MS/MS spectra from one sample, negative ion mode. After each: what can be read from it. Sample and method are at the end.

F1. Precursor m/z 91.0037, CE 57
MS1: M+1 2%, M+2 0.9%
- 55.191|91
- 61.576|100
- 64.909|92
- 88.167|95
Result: Tentative composition C2H3O4-. This scan alone may not settle the call. Some main peaks are unassigned, so the spectrum may be mixed. Eluted at 265 s.

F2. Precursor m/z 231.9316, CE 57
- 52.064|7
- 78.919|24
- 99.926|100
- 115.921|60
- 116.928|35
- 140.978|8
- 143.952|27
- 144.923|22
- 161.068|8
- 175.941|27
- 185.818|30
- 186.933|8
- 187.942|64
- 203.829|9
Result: Reads as inorganic or metal-containing ion. Eluted at 262 s.

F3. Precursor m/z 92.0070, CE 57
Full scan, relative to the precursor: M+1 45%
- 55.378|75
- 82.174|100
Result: Tentative composition C2H3O4-. The selected precursor is its M+1 isotope peak. Eluted at 278 s.

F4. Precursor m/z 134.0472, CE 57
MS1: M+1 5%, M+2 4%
- 78.849|7
- 100.288|8
- 101.921|7
- 107.036|31 (C4H3N4- (loss of HCN))
- 118.441|8
- 134.047|100 (precursor)
Result: [M-H]- of C5H5N5; best candidate, uncertain: Adenine, Nc1nc[nH]c2ncnc1-2. This scan alone may not settle the call. Eluted at 271 s.
Ranked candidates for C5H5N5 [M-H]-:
- Adenine, Nc1nc[nH]c2ncnc1-2: 0.58
- 1H-Pyrazolo[3,4-d]pyrimidin-4-amine, Nc1ncnc2[nH]ncc12: 0.03
- not listed: 0.39

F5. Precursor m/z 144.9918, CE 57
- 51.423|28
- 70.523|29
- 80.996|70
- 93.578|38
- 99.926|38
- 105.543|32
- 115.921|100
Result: Tentative composition C3HF4O2-. This scan alone may not settle the call. Some main peaks are unassigned, so the spectrum may be mixed. The spectrum may be mixed. Eluted at 267 s.

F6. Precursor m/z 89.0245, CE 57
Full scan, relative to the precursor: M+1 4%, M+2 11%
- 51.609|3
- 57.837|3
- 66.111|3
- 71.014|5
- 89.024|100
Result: The ion is C3H5O3-. This scan alone may not settle the call. Eluted at 270 s.

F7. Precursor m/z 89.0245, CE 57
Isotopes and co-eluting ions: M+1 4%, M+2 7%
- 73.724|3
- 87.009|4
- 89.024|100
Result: The ion is C3H5O3-. This scan alone may not settle the call. Eluted at 261 s.

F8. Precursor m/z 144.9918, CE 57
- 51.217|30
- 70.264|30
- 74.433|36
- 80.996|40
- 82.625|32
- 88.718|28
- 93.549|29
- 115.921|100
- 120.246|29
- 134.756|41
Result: Tentative composition C3HF4O2-. Some main peaks are unassigned, so the spectrum may be mixed. The spectrum may be mixed. Eluted at 271 s.

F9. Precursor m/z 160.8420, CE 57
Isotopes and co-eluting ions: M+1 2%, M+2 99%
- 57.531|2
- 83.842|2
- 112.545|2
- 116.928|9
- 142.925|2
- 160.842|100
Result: Reads as inorganic or metal-containing ion. This scan alone may not settle the call. Eluted at 277 s.

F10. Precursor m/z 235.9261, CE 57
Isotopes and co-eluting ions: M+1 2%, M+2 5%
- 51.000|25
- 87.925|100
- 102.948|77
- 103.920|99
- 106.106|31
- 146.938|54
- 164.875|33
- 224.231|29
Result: Reads as inorganic or metal-containing ion. Eluted at 259 s.

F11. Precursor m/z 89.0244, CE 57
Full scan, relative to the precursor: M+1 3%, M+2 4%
- 56.348|2
- 71.014|3 (C3H3O2- (loss of H2O))
- 89.024|100 (precursor)
Result: Ion C3H5O3-, likely [M-H]- of C3H6O3; structure open. This scan alone may not settle the call. Eluted at 257 s.
Ranked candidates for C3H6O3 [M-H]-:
- 1,1-dihydroxypropan-2-one, CC(=O)C(O)O: 0.18
- Dihydroxyacetone, O=C(CO)CO: 0.10
- Lactic acid, CC(O)C(=O)O: 0.10
- Methoxyacetic acid, COCC(=O)O: 0.05
- not listed: 0.57

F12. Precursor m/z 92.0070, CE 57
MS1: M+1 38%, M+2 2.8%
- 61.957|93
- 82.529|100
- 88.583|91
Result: Tentative composition C2H3O4-. The selected precursor is its M+1 isotope peak. Eluted at 268 s.

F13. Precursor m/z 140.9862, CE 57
- 64.091|10
- 96.960|100 (HO4S- (loss of C2H4O))
- 129.137|9
- 140.986|65 (precursor)
Result: Ion C2H5O5S-, likely [M-H]- of C2H6O5S; structure open. Class: Organic sulfuric acids and derivatives. Eluted at 254 s.
Ranked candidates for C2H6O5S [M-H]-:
- 2-hydroxyethyl hydrogen sulfate, O=S(=O)(O)OCCO: 0.13
- 1-hydroxyethyl hydrogen sulfate, CC(O)OS(=O)(=O)O: 0.04
- not listed: 0.83

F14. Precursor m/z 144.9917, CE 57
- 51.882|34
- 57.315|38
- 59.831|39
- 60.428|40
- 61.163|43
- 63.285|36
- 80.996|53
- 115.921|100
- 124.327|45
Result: Tentative composition C3HF4O2-. Some main peaks are unassigned, so the spectrum may be mixed. The spectrum may be mixed. Eluted at 279 s.

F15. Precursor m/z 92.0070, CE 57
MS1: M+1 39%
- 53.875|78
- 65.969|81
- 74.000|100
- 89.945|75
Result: Tentative composition C2H3O4-. The selected precursor is its M+1 isotope peak. Eluted at 273 s.

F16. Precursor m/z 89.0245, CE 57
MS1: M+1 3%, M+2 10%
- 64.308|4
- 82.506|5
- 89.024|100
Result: The ion is C3H5O3-. This scan alone may not settle the call. Eluted at 278 s.

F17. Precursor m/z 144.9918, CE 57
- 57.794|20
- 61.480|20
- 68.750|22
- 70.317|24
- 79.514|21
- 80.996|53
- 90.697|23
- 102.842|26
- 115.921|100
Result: Tentative composition C3HF4O2-. Some main peaks are unassigned, so the spectrum may be mixed. The spectrum may be mixed. Eluted at 254 s.

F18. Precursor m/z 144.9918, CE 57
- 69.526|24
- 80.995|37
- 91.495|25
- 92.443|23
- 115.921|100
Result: Tentative composition C3HF4O2-. Some main peaks are unassigned, so the spectrum may be mixed. The spectrum may be mixed. Eluted at 258 s.

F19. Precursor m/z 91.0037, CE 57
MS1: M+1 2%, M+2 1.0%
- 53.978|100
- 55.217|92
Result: Tentative composition C2H3O4-. This scan alone may not settle the call. Some main peaks are unassigned, so the spectrum may be mixed. Eluted at 261 s.

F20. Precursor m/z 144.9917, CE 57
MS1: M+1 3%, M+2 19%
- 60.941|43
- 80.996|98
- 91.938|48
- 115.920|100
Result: Tentative composition C3HF4O2-. Some main peaks are unassigned, so the spectrum may be mixed. Eluted at 275 s.

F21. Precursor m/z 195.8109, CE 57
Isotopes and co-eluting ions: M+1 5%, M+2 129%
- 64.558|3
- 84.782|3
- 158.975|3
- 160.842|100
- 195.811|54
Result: Reads as inorganic or metal-containing ion. This scan alone may not settle the call. Eluted at 258 s.

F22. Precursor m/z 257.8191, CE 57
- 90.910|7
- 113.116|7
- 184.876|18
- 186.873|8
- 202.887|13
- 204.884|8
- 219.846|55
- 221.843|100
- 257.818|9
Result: Reads as inorganic or metal-containing ion. Eluted at 280 s.

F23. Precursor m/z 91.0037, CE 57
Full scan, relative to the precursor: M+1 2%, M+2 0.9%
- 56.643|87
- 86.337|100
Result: Tentative composition C2H3O4-. This scan alone may not settle the call. Some main peaks are unassigned, so the spectrum may be mixed. Eluted at 278 s.

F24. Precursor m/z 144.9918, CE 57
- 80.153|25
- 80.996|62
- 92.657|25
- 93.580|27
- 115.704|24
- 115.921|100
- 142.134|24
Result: Ion C3HF4O2-, likely [M-H]- of C3H2F4O2; structure open. Some main peaks are unassigned, so the spectrum may be mixed. Eluted at 262 s.

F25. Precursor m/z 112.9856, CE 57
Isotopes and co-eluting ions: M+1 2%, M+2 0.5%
- 68.996|100 (CH2NaO2- (loss of CO2))
- 112.986|5 (precursor)
Result: Tentative composition C2H2NaO4-. This ion alone may not settle the call. Eluted at 254 s.

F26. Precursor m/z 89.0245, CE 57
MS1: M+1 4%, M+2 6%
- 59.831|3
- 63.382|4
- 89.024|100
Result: The ion is C3H5O3-. This scan alone may not settle the call. Eluted at 274 s.

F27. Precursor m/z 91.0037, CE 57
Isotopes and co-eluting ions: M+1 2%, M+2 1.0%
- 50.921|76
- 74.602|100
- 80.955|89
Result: Tentative composition C2H3O4-. This scan alone may not settle the call. Some main peaks are unassigned, so the spectrum may be mixed. Eluted at 269 s.

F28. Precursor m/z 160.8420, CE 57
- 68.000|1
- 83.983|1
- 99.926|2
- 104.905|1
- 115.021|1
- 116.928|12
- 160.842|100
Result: Reads as inorganic or metal-containing ion. This scan alone may not settle the call. Eluted at 260 s.

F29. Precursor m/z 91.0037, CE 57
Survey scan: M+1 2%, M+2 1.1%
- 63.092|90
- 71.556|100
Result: Tentative composition C2H3O4-. This scan alone may not settle the call. Some main peaks are unassigned, so the spectrum may be mixed. Eluted at 257 s.

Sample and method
Mass spectrometer: Thermo Q Exactive HF hybrid Orbitrap
Sample: run type: blank
Project: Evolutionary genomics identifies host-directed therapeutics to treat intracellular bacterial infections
